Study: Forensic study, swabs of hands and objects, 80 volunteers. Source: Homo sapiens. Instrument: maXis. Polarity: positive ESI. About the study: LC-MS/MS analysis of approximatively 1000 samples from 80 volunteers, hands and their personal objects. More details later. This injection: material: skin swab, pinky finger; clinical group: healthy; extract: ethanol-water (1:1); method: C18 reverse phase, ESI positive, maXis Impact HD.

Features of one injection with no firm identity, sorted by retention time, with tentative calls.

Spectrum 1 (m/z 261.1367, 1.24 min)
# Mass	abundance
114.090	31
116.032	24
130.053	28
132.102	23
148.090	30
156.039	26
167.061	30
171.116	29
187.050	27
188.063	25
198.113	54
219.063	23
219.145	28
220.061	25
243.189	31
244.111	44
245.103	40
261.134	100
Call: Neutral losses: NH3 to 244.111. Low-mass fragments fit 171.116 C13H15+, 132.102 C6H14NO2+.

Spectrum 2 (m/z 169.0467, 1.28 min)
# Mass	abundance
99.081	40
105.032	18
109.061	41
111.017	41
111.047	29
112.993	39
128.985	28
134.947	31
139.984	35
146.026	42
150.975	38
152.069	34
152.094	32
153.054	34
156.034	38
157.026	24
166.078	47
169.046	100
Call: Tentative composition C6H10NaO4+. Another ion of the same compound would help confirm this. Some main peaks are unassigned, so the spectrum may be mixed.

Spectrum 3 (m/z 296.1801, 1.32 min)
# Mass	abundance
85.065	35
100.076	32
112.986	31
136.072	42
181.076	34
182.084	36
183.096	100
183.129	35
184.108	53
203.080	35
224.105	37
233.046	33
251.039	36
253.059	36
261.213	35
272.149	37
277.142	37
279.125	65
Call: Low-mass fragments fit 100.076 C5H10NO+, 85.065 C5H9O+.

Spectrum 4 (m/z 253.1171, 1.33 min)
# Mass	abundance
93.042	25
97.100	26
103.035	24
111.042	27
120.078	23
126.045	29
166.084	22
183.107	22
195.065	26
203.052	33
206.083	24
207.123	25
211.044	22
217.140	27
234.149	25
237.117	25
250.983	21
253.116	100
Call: Neutral losses: HCl to 217.140. Low-mass fragments fit 97.100 C7H13+.

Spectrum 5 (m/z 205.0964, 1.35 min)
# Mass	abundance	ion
144.080	6	C10H10N+ loss of CH3NO2
145.082	5
146.060	27	C9H8NO+ loss of C2H5NO
159.090	5	C10H11N2+ tryptophan immonium
170.058	7
188.070	100	C11H10NO2+ loss of NH3
189.073	14
205.096	30	C11H13N2O2+ precursor
Call: Likely Tryptophan, NC(Cc1c[nH]c2ccccc12)C(=O)O (C11H12N2O2, [M+H]+). Class: Indoles and derivatives. This scan alone may not settle the call. Confidence 0.87.
Chance of each structure for C11H12N2O2 [M+H]+: Tryptophan, NC(Cc1c[nH]c2ccccc12)C(=O)O, p=87% | something else, p=13%

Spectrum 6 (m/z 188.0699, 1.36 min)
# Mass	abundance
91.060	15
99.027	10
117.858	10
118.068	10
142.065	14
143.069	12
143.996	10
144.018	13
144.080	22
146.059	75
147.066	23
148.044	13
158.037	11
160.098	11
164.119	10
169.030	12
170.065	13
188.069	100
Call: The ion is C11H10NO2+.

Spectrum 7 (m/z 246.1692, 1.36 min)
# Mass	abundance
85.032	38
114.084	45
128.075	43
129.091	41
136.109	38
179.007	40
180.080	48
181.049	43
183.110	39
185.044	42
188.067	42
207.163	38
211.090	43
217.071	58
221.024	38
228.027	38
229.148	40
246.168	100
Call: Tentative composition C12H24NO4+. Some main peaks are unassigned, so the spectrum may be mixed.

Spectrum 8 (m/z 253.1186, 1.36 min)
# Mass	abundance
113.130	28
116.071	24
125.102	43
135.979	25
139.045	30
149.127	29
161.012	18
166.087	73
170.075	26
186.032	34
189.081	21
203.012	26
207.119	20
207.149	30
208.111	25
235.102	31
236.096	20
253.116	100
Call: Tentative composition C12H17N2O4+. This spectrum alone may not be enough to confirm it. Some main peaks are unassigned, so the spectrum may be mixed.
